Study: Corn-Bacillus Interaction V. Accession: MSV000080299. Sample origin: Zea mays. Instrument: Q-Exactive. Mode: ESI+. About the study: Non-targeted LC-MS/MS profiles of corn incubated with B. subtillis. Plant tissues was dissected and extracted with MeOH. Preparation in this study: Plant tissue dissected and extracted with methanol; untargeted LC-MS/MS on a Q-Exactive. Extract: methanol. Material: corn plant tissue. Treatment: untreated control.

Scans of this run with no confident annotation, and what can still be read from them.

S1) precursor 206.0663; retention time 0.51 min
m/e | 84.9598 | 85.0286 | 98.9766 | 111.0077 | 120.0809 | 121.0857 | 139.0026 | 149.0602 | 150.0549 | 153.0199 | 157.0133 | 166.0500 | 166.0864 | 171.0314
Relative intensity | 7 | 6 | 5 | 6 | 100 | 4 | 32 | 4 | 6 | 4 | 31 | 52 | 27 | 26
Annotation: Ion formula C7H12NO6+; adduct and structure open. This ion alone may not settle the call. Much of the strong signal is not assigned to this ion.

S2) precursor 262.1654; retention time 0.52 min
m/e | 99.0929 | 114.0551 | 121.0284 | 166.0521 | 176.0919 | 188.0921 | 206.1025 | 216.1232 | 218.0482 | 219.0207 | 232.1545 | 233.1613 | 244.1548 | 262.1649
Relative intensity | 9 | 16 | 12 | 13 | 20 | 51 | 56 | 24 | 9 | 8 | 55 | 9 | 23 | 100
ann | - | - | C7H5O2+ (C5H19NO3 lost) | - | C7H14NO4+ (C5H10O lost) | C8H14NO4+ (C4H10O lost) | C8H16NO5+ (C4H8 lost) | C10H18NO4+ (C2H6O lost) | - | - | C11H22NO4+ (CH2O lost) | - | C12H22NO4+ (H2O lost) | precursor
Annotation: Ion formula probably C12H24NO5+. This spectrum alone may not be enough to confirm it. Confidence 0.69.

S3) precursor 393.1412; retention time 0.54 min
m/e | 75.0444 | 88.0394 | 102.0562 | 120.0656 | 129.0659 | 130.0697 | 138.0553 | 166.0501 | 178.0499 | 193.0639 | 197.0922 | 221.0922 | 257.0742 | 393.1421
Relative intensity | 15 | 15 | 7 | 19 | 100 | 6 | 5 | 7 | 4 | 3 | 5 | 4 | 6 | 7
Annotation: Tentative formulas, best first: C20H20F3N2O3+ (88% of fragment height); C17H21N4O7+ (83% of fragment height). Fragments with one fitting formula: 129.0659 C5H9N2O2+, 120.0656 C4H10NO3+, 88.0394 C3H6NO2+, 75.0444 C3H7O2+.

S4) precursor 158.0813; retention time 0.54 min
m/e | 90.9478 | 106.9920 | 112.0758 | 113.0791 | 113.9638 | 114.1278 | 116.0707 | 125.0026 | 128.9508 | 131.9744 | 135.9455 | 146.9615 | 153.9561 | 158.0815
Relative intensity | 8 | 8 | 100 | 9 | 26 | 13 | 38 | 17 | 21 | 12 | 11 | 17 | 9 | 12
ann | - | - | C6H10NO+ (CH2O2 lost) | - | - | - | C5H10NO2+ (C2H2O lost) | - | - | - | - | - | - | precursor
Annotation: Tentatively N-acetylproline, CC(=O)N1CCCC1C(=O)O or a related isomer (C7H11NO3, [M+H]+). Confidence 0.52.
Possible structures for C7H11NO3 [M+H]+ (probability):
- N-acetylproline, CC(=O)N1CCCC1C(=O)O 0.24
- not listed 0.76

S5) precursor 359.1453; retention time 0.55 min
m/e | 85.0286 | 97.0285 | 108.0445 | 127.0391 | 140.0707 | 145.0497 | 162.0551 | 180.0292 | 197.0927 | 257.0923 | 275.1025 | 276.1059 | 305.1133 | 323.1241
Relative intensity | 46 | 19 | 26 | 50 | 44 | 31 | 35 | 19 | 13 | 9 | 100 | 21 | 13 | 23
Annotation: Tentative formulas, best first: C15H23N2O8+ (92% of fragment height). Under C15H23N2O8+: fragment formulas: 323.1241 C15H19N2O6+, 305.1133 C15H17N2O5+, 275.1025 C14H15N2O4+, 257.0923 C14H13N2O3+, 197.0927 C9H13N2O3+, 180.0292 C8H6NO4+, 162.0551 C9H8NO2+, 145.0497 C6H9O4+, 140.0707 C7H10NO2+, 127.0391 C6H7O3+, 108.0445 C6H6NO+, 97.0285 C5H5O2+, 85.0286 C4H5O2+. Losses from the precursor: 2 H2O to 323.1241, 3 H2O to 305.1133, C6H10O5 to 197.0927.

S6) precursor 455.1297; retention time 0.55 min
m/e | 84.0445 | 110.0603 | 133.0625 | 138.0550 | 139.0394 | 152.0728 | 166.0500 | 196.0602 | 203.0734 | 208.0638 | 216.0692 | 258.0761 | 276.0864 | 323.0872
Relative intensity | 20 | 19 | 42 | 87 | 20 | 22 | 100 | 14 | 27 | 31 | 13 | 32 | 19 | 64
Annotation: Losses from the precursor: C5H8O4 to 323.0872. Fragments with one fitting formula: 139.0394 C7H7O3+, 110.0603 C6H8NO+, 84.0445 C4H6NO+. Often a marker: 84.0445 (glutamate or glutamine fragment); isomers are possible.

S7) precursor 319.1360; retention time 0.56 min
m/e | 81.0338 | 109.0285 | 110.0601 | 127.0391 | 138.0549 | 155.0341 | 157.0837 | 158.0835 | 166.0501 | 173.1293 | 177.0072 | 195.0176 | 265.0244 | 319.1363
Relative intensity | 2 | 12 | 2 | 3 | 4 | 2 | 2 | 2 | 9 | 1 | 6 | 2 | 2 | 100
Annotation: Losses from the precursor: C6H10O5 to 157.0837. Fragments with one fitting formula: 127.0391 C6H7O3+, 109.0285 C6H5O2+, 81.0338 C5H5O+.

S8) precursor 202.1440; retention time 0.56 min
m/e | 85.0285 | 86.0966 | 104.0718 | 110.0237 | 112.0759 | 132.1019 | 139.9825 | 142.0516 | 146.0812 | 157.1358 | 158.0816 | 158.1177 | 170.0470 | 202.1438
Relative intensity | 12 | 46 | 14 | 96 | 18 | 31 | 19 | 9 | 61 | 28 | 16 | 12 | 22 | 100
ann | C4H5O2+ (C6H15NO lost) | C5H12N+ (C5H8O3 lost) | - | - | C6H10NO+ (C4H10O2 lost) | C6H14NO2+ (C4H6O lost) | - | - | C6H12NO3+ (C4H8 lost) | - | C7H12NO3+ (C3H8 lost) | C8H16NO2+ (C2H4O lost) | - | precursor
Annotation: Ion C10H20NO3+, likely [M+H]+ of C10H19NO3; structure open. Confidence 0.80.

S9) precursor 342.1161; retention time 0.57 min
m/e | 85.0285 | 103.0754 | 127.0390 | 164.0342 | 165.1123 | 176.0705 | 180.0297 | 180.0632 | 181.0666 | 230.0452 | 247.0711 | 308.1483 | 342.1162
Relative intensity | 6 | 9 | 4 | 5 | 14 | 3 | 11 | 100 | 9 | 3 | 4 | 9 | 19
ann | C4H5O2+ | C5H11O2+ | - | C8H6NO3+ (C5H15NaO5 lost) | C7H17O4+ (C6H4NNaO4 lost) | - | C8H6NO4+ (C5H15NaO4 lost) | C7H11NNaO3+ (C6H10O5 lost) | - | - | - | - | precursor
Annotation: Ion C13H21NNaO8+, likely [M+Na]+ of C13H21NO8; structure open. Confidence 0.82.

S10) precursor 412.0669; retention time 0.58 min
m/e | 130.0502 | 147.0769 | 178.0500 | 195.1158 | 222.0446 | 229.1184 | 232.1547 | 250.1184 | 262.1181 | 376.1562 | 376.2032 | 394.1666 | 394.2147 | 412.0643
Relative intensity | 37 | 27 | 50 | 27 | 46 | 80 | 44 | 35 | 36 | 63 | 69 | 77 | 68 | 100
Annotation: Fragments with one fitting formula: 130.0502 C5H8NO3+.

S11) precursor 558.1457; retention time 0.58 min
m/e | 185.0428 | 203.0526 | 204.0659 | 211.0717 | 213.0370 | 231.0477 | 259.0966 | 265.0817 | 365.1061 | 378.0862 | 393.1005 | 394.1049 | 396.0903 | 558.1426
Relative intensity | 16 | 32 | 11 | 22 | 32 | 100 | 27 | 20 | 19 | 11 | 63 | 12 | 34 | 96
ann | C6H10NaO5+ | C6H12NaO6+ | C11H10NO3+ | - | C7H10NaO6+ | C7H12NaO7+ | C15H15O4+ | - | - | C10H20NO14+ (C11H9NaO lost) | C13H22NaO12+ (C8H7NO3 lost) | - | C15H19NNaO10+ (C6H10O5 lost) | precursor
Annotation: Ion C21H29NNaO15+, likely [M+Na]+ of C21H29NO15; structure open. Confidence 0.75.

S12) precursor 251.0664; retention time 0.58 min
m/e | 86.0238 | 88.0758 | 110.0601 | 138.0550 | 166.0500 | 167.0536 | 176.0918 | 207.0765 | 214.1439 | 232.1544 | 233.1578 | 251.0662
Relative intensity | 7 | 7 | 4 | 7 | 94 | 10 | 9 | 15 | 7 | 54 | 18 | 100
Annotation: Losses from the precursor: CO2 to 207.0765. Fragments with one fitting formula: 86.0238 C3H4NO2+.

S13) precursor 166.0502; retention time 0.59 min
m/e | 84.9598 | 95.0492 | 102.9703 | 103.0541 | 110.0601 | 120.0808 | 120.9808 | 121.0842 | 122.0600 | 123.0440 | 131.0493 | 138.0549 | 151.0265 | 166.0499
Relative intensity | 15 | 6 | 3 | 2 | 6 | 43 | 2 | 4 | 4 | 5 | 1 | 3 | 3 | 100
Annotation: Ion formula probably C8H8NO3+. This scan alone may not settle the call.

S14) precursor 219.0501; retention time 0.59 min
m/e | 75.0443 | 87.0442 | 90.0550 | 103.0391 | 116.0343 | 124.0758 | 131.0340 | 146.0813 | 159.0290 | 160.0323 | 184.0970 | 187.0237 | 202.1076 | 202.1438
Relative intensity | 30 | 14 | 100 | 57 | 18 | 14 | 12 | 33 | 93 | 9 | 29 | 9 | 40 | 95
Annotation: Ion formula probably C8H11O7+. This scan alone may not settle the call. Much of the strong signal is not assigned to this ion.

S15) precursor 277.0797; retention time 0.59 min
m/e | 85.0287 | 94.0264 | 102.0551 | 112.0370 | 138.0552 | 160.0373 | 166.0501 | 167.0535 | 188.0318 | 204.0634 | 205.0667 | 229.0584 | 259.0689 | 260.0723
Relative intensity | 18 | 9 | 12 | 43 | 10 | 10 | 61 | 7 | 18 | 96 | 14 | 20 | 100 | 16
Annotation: Tentative formulas, best first: C6H18N2O8P+ (66% of fragment height); C11H12F3N2O3+ (78% of fragment height); C11H14N2NaO5+ (74% of fragment height). Losses from the precursor: H2O to 259.0689. Fragments with one fitting formula: 138.0552 C7H8NO2+, 102.0551 C4H8NO2+, 85.0287 C4H5O2+.
